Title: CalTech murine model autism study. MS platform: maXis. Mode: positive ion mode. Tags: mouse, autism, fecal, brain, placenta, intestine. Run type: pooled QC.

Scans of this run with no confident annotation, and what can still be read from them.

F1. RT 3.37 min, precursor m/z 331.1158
107.0480|5 C7H7O+; 133.1060|4; 173.0563|5; 179.0843|4 C14H11+; 181.0639|6 C13H9O+; 187.0755|4; 206.0725|5; 210.0684|7; 219.0768|4; 221.0937|10; 225.0887|17; 226.0951|5; 231.0792|10 C17H11O+; 242.1699|5; 249.0915|19; 250.0959|8; 253.0901|4; 256.1032|4; 267.1022|37; 268.1020|11; 277.0834|14 C18H13O3+ (3 H2O lost); 278.0850|4; 285.1092|7; 295.0966|100 C18H15O4+ (2 H2O lost); 296.1038|13 C18H16O4+•; 297.0971|4; 313.1084|19; 323.7832|4
Call: Ion formula probably C18H19O6+. This ion alone may not settle the call.

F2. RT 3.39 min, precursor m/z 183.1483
80.9819|2; 94.0786|3; 97.9648|3; 100.0537|3; 113.9624|5; 117.9620|2; 141.9545|13; 156.1369|89 C9H18NO+ (HCN lost); 157.1407|4; 158.9726|2; 159.9681|10; 160.0480|4; 162.0311|3; 164.0608|3; 165.1266|2; 171.7940|3; 183.1491|100 precursor
Call: C10H19N2O+; most likely C10H18N2O as [M+H]+. No structure assigned. A better scan would help confirm this.

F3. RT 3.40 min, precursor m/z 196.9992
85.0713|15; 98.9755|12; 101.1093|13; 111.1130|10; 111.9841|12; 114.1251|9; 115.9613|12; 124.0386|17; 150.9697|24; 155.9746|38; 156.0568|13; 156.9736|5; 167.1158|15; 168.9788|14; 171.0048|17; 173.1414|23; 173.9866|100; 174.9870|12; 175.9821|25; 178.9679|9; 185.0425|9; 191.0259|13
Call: Reads as inorganic or metal-containing ion. A better scan would help confirm this.

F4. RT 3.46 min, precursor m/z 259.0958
98.9816|7; 102.0905|7; 107.0498|5; 108.0524|8; 131.0954|4; 135.0028|8; 139.0168|6; 139.0379|100 C7H7O3+; 153.0534|7 C8H9O3+; 156.9758|5; 159.1129|3; 173.9981|7; 177.0024|5; 186.0605|7; 187.0850|10; 193.0552|7; 195.0188|14; 196.0960|7; 205.0951|12; 220.9456|6; 225.1069|7; 235.0208|7; 241.0996|5; 246.1169|7; 259.0965|49 precursor
Call: Ion formula probably C15H15O4+.
Structure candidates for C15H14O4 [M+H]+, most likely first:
  1-phenyl-1-(2,4,6-trihydroxyphenyl)propan-2-one, CC(=O)C(c1ccccc1)c1c(O)cc(O)cc1O, p=0.10
  Apigeniflavan, Oc1ccc(C2CCc3c(O)cc(O)cc3O2)cc1, p=0.06
  3-(3-hydroxyphenyl)-3,4-dihydro-2H-chromene-5,7-diol, Oc1cccc(C2COc3cc(O)cc(O)c3C2)c1, p=0.05
  not listed, p=0.79

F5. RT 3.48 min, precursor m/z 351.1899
99.0411|4; 131.0878|5; 136.0727|15; 151.8642|4; 164.0698|100 C9H10NO2+; 165.0051|5; 182.0792|86; 183.0822|12; 195.1013|4; 201.1251|4; 208.1006|5; 220.1125|7; 221.1583|7; 224.0591|4; 233.2613|6; 244.1116|5; 265.0496|4; 276.2082|4; 287.0976|5; 291.1838|5; 296.1683|5; 297.1836|7; 297.2228|4; 313.2169|7; 314.1541|4; 331.1606|5; 331.8486|6; 334.1651|4 C18H24NO5+ (NH3 lost)
Call: C18H27N2O5+; most likely C18H26N2O5 as [M+H]+. No structure assigned. A better scan would help confirm this.

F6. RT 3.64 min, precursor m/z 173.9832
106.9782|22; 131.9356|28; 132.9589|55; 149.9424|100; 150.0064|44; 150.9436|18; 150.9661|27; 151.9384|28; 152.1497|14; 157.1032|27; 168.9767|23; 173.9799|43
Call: Reads as inorganic or metal-containing ion.

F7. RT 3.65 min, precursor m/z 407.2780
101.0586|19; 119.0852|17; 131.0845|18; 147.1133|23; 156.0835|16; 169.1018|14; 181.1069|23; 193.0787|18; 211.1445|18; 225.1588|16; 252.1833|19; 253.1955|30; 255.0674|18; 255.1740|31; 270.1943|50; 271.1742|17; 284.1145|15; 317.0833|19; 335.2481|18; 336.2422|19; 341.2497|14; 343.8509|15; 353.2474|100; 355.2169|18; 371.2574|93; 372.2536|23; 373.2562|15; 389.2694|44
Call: C24H39O5+; most likely C24H38O5 as [M+H]+. No structure assigned. Much of the strong signal is not assigned to this ion.

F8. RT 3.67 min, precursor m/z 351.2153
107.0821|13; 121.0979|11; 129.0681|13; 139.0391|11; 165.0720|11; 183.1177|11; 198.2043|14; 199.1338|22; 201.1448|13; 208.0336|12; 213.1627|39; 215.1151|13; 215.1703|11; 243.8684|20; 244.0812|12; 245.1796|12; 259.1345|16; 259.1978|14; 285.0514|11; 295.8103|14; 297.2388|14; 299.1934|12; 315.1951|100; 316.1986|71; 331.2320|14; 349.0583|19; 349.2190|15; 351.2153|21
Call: Ion formula C20H31O5+; adduct and structure open. Much of the strong signal is not assigned to this ion.

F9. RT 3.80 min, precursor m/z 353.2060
84.0867|7; 91.9383|11; 96.0907|10; 102.0879|9; 112.0861|8; 135.0929|7; 136.0760|22 C8H10NO+; 140.0698|13 C7H10NO2+; 147.1146|7; 164.0694|27 C9H10NO2+; 166.1563|8; 182.0802|100 C9H12NO3+; 183.0813|7; 241.1434|8 C13H21O4+; 247.0178|10; 251.1320|16; 253.1903|9 C14H25N2O2+; 275.1240|7; 287.1955|8 C14H27N2O4+ (C4H2O lost); 298.2443|8; 308.2957|11; 318.2268|8; 319.1897|8; 326.9043|8; 333.1480|9; 334.1754|8; 341.2490|7; 351.2241|17
Call: Ion formula probably C18H29N2O5+.

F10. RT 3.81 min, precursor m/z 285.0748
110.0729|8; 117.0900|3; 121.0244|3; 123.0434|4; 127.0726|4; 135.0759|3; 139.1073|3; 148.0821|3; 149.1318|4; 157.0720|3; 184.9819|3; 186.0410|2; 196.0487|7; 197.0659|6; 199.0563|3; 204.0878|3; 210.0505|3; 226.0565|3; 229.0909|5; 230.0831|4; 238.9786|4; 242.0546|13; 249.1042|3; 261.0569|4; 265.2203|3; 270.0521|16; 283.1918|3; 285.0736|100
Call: Ion formula C16H13O5+; adduct and structure open.

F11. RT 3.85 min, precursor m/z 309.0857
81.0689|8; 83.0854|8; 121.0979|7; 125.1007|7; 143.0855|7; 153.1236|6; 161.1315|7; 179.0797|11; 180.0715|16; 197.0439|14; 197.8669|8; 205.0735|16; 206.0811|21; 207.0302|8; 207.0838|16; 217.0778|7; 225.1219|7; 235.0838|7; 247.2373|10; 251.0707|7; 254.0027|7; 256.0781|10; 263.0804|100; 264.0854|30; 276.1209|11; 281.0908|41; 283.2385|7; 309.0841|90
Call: C17H13N2O4+; most likely C17H12N2O4 as [M+H]+. No structure assigned.

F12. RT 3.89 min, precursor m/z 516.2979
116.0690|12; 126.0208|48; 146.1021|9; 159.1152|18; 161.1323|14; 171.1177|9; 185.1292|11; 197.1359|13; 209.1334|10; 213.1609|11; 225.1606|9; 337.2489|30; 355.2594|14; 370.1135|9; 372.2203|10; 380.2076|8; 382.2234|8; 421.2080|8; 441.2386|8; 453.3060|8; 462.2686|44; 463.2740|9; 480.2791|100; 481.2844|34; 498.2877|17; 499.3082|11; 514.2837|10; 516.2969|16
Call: C26H46NO7S+; most likely C26H45NO7S as [M+H]+. No structure assigned.

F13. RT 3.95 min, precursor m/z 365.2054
81.0677|3; 119.0840|5; 138.0934|3; 148.0755|12 C9H10NO+; 150.0544|15 C8H8NO2+; 151.0603|3; 154.0885|5; 164.0700|13 C9H10NO2+; 166.0853|13 C9H12NO2+; 167.0882|4; 194.0802|5 C10H12NO3+; 199.0802|3; 203.1432|3; 211.0840|3; 231.1507|10; 238.0646|3; 238.1074|100 C12H16NO4+; 239.1131|11; 245.1533|3; 259.1331|4; 273.1562|6; 274.1427|5 C16H20NO3+ (C3H9NO2 lost); 282.1258|3; 291.1187|6; 291.1642|5; 301.1508|7; 319.1688|8; 347.1520|4
Call: Ion formula probably C19H29N2O5+.

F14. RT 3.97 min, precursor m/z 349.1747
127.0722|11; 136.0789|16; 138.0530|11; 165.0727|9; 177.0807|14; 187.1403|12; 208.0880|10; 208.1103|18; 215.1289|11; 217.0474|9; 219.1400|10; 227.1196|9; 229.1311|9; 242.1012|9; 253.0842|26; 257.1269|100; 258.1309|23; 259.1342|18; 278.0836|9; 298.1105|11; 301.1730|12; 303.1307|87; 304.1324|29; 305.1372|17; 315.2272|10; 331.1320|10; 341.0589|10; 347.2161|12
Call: Ion formula probably C18H25N2O5+.

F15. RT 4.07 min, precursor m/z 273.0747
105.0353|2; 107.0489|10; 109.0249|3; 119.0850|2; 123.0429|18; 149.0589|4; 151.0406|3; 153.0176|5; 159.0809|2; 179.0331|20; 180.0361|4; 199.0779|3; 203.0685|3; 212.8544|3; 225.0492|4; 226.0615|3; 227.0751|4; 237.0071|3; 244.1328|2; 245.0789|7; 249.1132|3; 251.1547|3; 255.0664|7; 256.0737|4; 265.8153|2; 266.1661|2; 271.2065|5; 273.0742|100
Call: Ion formula C15H13O5+; adduct and structure open.

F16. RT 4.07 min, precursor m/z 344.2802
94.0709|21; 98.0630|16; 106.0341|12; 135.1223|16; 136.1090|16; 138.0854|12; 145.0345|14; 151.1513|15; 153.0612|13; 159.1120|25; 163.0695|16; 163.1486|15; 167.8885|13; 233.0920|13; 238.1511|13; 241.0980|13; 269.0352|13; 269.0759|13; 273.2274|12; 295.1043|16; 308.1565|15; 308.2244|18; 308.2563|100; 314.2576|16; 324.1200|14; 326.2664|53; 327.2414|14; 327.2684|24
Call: Ion formula C19H38NO4+; adduct and structure open. A better scan would help confirm this. Much of the strong signal is not assigned to this ion.

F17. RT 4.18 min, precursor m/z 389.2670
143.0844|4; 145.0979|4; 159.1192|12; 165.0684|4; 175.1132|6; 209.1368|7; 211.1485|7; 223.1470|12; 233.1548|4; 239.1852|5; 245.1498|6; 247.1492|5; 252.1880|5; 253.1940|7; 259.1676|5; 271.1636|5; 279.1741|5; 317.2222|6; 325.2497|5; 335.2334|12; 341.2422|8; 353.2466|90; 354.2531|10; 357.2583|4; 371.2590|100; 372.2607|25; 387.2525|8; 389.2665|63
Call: Ion formula C24H37O4+; adduct and structure open. A better scan would help confirm this.

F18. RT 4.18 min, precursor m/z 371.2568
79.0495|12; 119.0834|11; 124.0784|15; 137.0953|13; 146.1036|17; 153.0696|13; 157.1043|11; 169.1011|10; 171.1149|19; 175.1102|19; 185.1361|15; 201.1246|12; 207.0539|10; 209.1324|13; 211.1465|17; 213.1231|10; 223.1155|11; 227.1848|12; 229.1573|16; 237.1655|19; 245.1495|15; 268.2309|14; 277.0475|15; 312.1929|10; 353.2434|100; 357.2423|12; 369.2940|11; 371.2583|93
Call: Ion formula probably C24H35O3+.

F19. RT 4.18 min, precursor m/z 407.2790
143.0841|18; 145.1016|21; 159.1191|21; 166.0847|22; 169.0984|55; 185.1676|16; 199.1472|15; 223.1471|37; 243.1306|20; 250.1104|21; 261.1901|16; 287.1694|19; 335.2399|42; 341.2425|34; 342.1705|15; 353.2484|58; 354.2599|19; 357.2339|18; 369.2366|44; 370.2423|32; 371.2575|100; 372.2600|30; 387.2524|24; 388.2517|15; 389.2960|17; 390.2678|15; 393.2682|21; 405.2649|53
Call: Ion formula probably C24H39O5+. Much of the strong signal is not assigned to this ion.
